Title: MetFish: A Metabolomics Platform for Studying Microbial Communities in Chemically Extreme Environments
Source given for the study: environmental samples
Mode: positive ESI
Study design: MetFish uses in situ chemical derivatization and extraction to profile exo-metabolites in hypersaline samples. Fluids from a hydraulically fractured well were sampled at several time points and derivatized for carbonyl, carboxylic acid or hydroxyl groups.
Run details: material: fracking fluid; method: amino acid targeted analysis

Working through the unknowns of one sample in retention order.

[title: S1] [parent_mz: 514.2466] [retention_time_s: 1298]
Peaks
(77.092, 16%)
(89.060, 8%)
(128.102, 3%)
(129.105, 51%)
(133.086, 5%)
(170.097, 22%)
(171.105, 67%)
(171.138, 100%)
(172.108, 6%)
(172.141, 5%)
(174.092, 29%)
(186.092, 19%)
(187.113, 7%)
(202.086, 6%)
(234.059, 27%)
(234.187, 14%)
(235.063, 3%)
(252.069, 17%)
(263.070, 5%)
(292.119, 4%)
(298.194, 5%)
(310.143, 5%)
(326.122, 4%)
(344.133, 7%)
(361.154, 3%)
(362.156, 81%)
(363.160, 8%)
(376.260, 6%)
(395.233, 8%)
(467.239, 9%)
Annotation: Low-mass fragments fit 89.060 C4H9O2+. No confident formula. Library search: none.

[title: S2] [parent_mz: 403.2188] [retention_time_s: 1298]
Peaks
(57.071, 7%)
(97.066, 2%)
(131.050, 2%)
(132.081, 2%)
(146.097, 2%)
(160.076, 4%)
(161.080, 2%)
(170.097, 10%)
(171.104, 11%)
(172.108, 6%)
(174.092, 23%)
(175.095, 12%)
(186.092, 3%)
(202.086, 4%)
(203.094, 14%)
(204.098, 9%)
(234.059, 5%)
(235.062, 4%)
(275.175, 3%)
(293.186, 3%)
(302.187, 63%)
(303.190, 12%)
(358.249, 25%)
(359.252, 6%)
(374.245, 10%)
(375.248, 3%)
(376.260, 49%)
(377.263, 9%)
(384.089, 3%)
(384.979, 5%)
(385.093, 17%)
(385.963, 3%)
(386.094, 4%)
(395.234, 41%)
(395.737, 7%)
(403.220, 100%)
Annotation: Low-mass fragments fit 57.071 C4H9+. No confident formula. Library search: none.

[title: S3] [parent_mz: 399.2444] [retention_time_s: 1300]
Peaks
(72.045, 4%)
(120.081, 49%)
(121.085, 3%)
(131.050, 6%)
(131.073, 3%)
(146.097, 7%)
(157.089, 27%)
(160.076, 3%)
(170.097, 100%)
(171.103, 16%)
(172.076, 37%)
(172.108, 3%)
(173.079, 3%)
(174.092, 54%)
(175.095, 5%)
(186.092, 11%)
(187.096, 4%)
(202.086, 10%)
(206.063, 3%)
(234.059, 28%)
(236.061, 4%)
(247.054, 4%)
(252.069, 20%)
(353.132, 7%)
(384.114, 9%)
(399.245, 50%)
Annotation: Ion formula probably C27H31N2O+.
Annotated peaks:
  m/z 399.245 precursor
  m/z 186.092 C12H12NO+
  m/z 172.076 C11H10NO+
  m/z 157.089 C11H11N+•
  m/z 146.097 C10H12N+
  m/z 131.050 C9H7O+
  m/z 120.081 C8H10N+
  m/z 72.045 C3H6NO+

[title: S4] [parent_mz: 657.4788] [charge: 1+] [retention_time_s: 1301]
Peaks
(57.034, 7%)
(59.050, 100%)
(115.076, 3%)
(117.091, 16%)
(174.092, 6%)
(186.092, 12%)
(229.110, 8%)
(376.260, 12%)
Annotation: Low-mass fragments fit 117.091 C6H13O2+, 59.050 C3H7O+, 57.034 C3H5O+. No confident formula. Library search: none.

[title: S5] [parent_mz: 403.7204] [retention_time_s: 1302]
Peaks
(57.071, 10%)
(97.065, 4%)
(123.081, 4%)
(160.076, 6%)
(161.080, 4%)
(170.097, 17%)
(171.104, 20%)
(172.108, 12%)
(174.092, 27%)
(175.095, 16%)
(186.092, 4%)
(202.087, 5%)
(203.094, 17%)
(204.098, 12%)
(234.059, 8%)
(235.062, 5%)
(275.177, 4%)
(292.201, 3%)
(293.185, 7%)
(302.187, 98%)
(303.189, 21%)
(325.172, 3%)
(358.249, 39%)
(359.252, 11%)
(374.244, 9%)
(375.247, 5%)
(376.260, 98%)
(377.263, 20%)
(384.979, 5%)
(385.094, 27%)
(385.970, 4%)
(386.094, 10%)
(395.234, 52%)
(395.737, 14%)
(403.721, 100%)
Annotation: Low-mass fragments fit 57.071 C4H9+. No confident formula. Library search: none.

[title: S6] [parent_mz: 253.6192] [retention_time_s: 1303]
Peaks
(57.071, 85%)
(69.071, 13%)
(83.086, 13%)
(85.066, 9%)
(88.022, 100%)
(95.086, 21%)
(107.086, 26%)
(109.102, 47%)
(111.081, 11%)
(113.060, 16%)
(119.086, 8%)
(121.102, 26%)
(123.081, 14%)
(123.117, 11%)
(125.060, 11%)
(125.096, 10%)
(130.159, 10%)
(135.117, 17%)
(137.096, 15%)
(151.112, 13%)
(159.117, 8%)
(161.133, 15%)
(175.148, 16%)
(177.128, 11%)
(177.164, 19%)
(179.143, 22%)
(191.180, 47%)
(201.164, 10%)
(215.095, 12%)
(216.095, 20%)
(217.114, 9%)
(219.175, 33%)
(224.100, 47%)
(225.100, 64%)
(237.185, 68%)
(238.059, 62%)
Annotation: No confident formula. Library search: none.

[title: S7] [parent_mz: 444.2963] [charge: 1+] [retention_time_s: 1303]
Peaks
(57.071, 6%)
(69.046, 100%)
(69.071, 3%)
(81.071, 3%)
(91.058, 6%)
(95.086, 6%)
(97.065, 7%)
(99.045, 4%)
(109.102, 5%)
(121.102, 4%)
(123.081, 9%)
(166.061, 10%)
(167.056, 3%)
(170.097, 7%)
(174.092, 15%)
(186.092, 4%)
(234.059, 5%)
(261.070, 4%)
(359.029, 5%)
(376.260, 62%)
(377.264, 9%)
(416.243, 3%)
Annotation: Ion formula probably C23H42NO7+.

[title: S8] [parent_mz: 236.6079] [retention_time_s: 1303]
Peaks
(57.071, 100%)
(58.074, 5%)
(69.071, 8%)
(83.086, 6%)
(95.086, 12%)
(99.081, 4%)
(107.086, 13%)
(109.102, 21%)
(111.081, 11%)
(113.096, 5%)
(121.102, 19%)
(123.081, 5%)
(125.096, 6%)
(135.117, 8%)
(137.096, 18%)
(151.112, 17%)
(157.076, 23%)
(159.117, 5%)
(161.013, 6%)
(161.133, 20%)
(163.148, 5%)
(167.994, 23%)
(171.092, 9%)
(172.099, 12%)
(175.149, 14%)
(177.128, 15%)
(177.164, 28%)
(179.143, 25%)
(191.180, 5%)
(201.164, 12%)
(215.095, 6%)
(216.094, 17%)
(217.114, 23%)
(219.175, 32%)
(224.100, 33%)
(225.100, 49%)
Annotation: No confident formula. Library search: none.

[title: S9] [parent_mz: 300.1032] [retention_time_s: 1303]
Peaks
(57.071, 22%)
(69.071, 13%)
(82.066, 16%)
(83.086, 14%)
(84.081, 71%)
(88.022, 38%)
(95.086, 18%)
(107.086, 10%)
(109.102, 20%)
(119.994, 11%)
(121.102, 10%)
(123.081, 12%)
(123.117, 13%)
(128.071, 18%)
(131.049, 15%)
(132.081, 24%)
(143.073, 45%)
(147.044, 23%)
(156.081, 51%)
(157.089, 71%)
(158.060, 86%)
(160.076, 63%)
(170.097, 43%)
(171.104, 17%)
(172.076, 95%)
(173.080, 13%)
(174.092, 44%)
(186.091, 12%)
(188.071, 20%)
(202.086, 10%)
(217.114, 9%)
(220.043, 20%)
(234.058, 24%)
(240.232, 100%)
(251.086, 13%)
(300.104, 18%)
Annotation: Low-mass fragments fit 132.081 C9H10N+, 128.071 C6H10NO2+, 123.117 C9H15+, 123.081 C8H11O+, 121.102 C9H13+, 109.102 C8H13+, 107.086 C8H11+, 95.086 C7H11+, 84.081 C5H10N+, 83.086 C6H11+, 82.066 C5H8N+, 69.071 C5H9+, 57.071 C4H9+. No confident formula. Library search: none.

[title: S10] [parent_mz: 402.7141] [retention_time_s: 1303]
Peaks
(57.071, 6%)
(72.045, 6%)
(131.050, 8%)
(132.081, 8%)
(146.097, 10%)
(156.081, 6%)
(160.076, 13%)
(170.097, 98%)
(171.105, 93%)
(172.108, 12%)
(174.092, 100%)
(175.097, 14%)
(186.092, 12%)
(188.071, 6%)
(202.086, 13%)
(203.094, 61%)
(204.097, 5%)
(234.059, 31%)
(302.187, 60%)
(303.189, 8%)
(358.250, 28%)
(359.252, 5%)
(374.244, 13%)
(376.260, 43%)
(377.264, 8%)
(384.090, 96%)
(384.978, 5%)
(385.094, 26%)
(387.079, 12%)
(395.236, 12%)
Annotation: Low-mass fragments fit 156.081 C11H10N+, 146.097 C10H12N+, 132.081 C9H10N+, 72.045 C3H6NO+, 57.071 C4H9+. No confident formula. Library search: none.

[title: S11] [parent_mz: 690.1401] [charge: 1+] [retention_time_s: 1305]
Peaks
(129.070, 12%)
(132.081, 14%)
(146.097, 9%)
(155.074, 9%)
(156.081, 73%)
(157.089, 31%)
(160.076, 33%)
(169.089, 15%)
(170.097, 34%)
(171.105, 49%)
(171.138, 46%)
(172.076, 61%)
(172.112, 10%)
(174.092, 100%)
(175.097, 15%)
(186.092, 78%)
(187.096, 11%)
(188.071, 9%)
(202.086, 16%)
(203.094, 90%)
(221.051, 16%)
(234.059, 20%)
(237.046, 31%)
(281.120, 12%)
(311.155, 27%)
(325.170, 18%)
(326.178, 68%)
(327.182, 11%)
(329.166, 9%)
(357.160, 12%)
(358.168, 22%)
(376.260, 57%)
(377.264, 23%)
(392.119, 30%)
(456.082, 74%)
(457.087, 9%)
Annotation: Low-mass fragments fit 172.112 C12H14N+, 156.081 C11H10N+, 146.097 C10H12N+, 132.081 C9H10N+, 129.070 C10H9+. No confident formula. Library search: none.

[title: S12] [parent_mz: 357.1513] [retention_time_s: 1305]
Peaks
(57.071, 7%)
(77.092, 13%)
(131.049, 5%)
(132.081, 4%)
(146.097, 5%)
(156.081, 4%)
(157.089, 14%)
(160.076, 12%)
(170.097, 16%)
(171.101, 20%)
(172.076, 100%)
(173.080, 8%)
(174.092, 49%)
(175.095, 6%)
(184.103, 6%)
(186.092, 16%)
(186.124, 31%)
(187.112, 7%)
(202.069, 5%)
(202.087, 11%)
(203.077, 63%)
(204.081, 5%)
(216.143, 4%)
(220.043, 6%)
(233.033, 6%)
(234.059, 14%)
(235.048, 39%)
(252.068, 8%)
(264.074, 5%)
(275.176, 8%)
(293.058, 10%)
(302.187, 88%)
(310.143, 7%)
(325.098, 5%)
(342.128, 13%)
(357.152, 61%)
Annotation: Low-mass fragments fit 146.097 C10H12N+, 57.071 C4H9+. No confident formula. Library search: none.

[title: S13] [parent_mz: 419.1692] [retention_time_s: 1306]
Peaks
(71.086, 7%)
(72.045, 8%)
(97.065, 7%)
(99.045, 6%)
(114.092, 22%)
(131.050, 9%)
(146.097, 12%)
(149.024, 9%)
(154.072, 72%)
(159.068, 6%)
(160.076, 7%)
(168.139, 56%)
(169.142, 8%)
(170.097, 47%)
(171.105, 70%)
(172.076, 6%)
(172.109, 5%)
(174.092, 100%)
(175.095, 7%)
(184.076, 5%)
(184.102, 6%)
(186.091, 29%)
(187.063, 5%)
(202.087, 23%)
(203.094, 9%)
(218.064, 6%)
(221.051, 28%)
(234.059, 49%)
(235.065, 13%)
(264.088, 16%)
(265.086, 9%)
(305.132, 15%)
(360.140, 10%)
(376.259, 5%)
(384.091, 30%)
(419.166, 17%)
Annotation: Low-mass fragments fit 146.097 C10H12N+, 114.092 C6H12NO+, 99.045 C5H7O2+, 97.065 C6H9O+, 72.045 C3H6NO+, 71.086 C5H11+. No confident formula. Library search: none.

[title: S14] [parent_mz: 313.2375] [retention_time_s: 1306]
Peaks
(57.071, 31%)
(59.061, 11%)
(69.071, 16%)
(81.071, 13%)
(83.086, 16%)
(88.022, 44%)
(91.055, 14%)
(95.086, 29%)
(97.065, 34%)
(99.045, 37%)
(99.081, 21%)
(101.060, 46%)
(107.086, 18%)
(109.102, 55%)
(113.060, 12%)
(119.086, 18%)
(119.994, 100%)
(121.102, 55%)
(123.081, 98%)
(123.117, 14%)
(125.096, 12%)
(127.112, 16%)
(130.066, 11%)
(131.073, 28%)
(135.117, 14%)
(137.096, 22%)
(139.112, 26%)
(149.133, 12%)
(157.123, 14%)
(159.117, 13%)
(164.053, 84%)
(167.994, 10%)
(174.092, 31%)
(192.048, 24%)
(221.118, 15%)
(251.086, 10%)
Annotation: Ion formula probably C18H33O4+.
Annotated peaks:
  m/z 159.117 C12H15+
  m/z 157.123 C9H17O2+
  m/z 149.133 C11H17+
  m/z 139.112 C9H15O+
  m/z 137.096 C9H13O+
  m/z 135.117 C10H15+
  m/z 127.112 C8H15O+
  m/z 125.096 C8H13O+
  m/z 123.117 C9H15+
  m/z 123.081 C8H11O+
  m/z 121.102 C9H13+
  m/z 119.086 C9H11+
  m/z 113.060 C6H9O2+
  m/z 109.102 C8H13+
  m/z 107.086 C8H11+
  m/z 101.060 C5H9O2+
  m/z 99.081 C6H11O+
  m/z 99.045 C5H7O2+
  m/z 97.065 C6H9O+
  m/z 95.086 C7H11+
  m/z 91.055 C7H7+
  m/z 83.086 C6H11+
  m/z 81.071 C6H9+
  m/z 69.071 C5H9+
  m/z 57.071 C4H9+

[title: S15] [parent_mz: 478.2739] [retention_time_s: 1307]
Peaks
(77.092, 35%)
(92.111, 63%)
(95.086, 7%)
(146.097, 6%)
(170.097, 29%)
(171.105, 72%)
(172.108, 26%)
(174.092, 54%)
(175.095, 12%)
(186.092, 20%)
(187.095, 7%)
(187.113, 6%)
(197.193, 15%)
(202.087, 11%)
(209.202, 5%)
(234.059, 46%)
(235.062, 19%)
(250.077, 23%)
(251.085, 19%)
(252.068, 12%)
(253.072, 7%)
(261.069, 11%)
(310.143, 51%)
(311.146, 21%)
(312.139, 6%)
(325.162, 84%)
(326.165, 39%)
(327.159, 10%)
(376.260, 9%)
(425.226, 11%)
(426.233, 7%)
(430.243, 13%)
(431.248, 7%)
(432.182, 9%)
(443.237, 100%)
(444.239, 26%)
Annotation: Neutral losses: H2O + NH3 to 443.237. Low-mass fragments fit 146.097 C10H12N+, 95.086 C7H11+. No confident formula. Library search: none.

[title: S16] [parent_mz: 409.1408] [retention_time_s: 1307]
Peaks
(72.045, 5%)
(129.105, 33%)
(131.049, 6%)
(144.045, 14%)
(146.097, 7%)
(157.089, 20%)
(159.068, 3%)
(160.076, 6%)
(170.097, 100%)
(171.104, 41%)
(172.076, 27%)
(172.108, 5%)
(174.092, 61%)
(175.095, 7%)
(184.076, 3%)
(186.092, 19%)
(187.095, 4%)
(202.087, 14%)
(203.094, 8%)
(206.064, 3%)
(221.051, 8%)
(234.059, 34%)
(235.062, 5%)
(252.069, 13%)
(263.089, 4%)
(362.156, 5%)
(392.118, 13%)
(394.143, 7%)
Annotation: Ion formula probably C22H22N3O3S+. What was isolated is the M+1 isotope of that ion.
